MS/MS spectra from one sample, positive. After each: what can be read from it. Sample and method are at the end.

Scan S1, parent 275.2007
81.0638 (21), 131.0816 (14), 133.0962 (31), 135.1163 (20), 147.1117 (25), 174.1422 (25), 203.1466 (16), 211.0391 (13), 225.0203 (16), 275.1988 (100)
The ion is C18H27O2+. This scan alone may not settle the call. Much of the strong signal is not assigned to this ion. It comes off at 6.0 min.

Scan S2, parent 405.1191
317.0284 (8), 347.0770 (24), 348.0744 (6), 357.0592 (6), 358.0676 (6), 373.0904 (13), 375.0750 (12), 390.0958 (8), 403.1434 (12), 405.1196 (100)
Ion C20H21O9+, likely [M+H]+ of C20H20O9; structure open. It comes off at 6.0 min.

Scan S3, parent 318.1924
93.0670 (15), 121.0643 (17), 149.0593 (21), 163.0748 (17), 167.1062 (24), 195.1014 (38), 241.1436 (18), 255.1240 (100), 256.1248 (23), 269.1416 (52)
The ion is C15H28NO6+. This scan alone may not settle the call. It comes off at 6.0 min.

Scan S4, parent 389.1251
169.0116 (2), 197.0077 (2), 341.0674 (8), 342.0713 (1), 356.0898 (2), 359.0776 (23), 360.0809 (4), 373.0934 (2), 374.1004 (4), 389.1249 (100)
The ion is C20H21O8+. This scan alone may not settle the call. It comes off at 6.0 min.

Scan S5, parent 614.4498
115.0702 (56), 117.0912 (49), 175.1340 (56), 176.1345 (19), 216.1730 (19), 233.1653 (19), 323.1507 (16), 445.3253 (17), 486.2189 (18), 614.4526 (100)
Small ions: 117.0912 C6H13O2+. Formula: undetermined. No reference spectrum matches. It comes off at 6.1 min.

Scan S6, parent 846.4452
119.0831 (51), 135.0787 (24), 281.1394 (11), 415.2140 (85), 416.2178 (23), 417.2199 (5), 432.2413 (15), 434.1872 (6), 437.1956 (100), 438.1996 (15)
Tentative composition C48H64NO12+. This ion alone may not settle the call. (p = 0.75). It comes off at 6.1 min.
Peak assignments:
  437.1956 C26H29O6+
  434.1872 C33H24N+
  432.2413 C17H38NO11+
  415.2140 C17H35O11+
  281.1394 C18H19NO2+•

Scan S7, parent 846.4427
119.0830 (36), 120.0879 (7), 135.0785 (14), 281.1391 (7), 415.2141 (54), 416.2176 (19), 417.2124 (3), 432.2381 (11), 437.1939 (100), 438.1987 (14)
Tentative composition C48H64NO12+. This ion alone may not settle the call. (p = 0.76). It comes off at 6.1 min.
Peak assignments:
  437.1939 C26H29O6+
  432.2381 C24H34NO6+
  415.2141 C17H35O11+
  281.1391 C15H21O5+

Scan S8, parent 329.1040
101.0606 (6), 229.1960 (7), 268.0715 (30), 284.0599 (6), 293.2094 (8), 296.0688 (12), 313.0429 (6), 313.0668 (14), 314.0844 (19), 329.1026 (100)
Ion C18H17O6+, likely [M+H]+ of C18H16O6; structure open. It comes off at 6.2 min.

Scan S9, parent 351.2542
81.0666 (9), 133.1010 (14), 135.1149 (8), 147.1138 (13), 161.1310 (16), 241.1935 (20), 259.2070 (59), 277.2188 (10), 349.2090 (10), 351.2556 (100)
Small ions: 133.1010 C10H13+. Formula: undetermined. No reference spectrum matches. It comes off at 6.2 min.

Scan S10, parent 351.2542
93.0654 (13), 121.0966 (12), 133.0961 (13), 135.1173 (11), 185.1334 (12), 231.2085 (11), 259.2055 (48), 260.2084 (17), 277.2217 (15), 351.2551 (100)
Small ions: 135.1173 C10H15+, 133.0961 C5H13N2O2+, 121.0966 C4H13N2O2+. Formula: undetermined. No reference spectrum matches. It comes off at 6.2 min.

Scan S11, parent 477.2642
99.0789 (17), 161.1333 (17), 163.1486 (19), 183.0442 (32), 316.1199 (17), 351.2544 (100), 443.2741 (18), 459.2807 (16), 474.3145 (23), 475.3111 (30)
Losses from the precursor: H2S to 443.2741. Small ions: 163.1486 C12H19+. Formula: undetermined. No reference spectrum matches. It comes off at 6.2 min.

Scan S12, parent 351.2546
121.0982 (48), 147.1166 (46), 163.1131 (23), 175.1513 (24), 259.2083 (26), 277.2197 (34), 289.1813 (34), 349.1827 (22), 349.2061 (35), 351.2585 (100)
Small ions: 147.1166 C11H15+. Formula: undetermined. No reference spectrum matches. It comes off at 6.2 min.

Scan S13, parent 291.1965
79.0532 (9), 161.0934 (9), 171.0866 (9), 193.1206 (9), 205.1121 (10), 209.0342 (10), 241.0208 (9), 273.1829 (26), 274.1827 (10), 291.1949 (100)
Ion C18H27O3+, likely [M+H]+ of C18H26O3; structure open. It comes off at 6.2 min.

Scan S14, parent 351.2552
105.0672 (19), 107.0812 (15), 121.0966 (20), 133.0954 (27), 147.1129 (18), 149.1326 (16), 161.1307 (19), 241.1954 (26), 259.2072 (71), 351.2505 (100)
Tentative composition C21H35O4+. It comes off at 6.3 min.

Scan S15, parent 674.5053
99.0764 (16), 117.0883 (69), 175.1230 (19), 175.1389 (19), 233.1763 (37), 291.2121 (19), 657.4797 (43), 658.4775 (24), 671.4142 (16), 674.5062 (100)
Tentative composition C33H72NO12+. This ion alone may not settle the call. It comes off at 6.3 min.

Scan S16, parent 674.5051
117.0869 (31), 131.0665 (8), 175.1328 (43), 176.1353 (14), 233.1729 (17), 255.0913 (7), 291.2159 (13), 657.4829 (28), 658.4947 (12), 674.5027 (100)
Tentative composition C33H72NO12+. This ion alone may not settle the call. It comes off at 6.3 min.

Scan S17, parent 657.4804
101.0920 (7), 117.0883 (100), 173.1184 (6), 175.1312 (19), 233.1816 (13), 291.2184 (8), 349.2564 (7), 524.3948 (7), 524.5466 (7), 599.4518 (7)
Tentative composition C33H69O12+. Much of the strong signal is not assigned to this ion. It comes off at 6.3 min.

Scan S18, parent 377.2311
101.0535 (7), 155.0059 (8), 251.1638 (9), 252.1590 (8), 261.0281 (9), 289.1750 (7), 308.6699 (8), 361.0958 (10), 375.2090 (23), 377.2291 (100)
Tentative composition C20H34NaO5+. It comes off at 6.3 min.

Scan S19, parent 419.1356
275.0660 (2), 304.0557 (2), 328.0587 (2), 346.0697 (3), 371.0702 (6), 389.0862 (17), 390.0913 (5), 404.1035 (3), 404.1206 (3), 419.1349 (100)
Ion C21H23O9+, likely [M+H]+ of C21H22O9; structure open. It comes off at 6.3 min.

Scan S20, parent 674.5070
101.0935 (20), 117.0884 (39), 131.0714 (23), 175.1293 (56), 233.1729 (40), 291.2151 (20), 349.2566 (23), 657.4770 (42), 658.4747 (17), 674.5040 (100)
Tentative composition C33H72NO12+. This ion alone may not settle the call. It comes off at 6.3 min.

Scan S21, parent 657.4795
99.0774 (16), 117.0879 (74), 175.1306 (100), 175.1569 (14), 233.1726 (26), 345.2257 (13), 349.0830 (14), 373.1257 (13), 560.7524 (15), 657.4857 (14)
Tentative composition C33H69O12+. Much of the strong signal is not assigned to this ion. It comes off at 6.3 min.

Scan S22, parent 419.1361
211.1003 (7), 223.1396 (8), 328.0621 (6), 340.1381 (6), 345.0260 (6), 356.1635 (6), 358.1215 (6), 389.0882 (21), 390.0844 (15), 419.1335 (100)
The ion is C21H23O9+. This scan alone may not settle the call. It comes off at 6.4 min.

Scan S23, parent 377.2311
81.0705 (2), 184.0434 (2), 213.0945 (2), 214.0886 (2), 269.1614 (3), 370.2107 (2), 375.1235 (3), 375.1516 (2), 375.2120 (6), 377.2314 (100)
Tentative composition C20H34NaO5+. The call may need more than this one scan. It comes off at 6.4 min.

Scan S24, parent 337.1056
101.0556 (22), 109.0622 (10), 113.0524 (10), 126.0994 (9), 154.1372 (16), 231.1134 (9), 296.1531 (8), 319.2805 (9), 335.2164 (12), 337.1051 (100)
Tentative composition C18H18NaO5+. This ion alone may not settle the call. It comes off at 6.4 min.

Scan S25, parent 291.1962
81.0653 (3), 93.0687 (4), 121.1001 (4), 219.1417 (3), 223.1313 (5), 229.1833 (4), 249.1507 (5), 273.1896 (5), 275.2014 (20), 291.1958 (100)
Tentative composition C18H27O3+. It comes off at 6.5 min.

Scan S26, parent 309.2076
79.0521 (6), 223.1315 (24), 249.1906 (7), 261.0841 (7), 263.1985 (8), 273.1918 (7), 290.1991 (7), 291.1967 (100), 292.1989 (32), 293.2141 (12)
Ion C18H29O4+, likely [M+H]+ of C18H28O4; structure open. It comes off at 6.5 min.

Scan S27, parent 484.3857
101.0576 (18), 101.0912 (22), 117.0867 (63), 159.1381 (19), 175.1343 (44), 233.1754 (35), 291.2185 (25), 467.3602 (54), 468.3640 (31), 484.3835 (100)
Small ions: 159.1381 C9H19O2+. Formula: undetermined. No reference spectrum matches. It comes off at 6.5 min.

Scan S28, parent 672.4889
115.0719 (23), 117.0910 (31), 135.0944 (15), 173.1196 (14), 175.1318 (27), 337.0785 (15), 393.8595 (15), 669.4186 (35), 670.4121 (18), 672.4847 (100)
Small ions: 117.0910 C6H13O2+. Formula: undetermined. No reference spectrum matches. It comes off at 6.6 min.

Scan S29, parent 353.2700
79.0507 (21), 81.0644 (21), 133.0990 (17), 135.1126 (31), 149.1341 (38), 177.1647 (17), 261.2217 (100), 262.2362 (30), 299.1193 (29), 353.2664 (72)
Tentative composition C21H37O4+. Much of the strong signal is not assigned to this ion. It comes off at 6.6 min.

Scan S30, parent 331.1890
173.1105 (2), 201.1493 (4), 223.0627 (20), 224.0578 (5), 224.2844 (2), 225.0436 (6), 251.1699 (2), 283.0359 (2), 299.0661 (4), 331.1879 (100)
The ion is C18H28NaO4+. This ion alone may not settle the call. It comes off at 6.6 min.

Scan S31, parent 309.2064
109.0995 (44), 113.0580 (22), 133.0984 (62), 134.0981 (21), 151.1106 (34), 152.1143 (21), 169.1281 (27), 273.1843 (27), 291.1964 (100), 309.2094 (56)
Losses from the precursor: 2 H2O to 273.1843. Formula: undetermined. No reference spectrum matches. It comes off at 6.6 min.

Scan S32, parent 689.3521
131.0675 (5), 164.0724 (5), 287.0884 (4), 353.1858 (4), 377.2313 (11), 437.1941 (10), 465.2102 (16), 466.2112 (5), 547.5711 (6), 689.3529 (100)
Formula: undetermined. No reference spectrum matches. It comes off at 6.6 min.

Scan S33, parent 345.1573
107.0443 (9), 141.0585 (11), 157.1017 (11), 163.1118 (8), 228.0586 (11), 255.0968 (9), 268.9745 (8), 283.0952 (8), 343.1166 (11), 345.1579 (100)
Tentative composition C20H22N2NaO2+. This ion alone may not settle the call. It comes off at 6.7 min.

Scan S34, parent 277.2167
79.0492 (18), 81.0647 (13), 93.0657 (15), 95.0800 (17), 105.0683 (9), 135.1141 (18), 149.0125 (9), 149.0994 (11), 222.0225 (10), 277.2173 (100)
Ion C18H29O2+, likely [M+H]+ of C18H28O2; structure open. It comes off at 6.7 min.

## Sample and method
Source: Citrus sinensis
Instrument: maXis 4G
This injection: material: leaf; extract: ethanol (100%)
Data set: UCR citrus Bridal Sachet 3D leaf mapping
Keywords: citrus, orange, HLB, greening, leaf
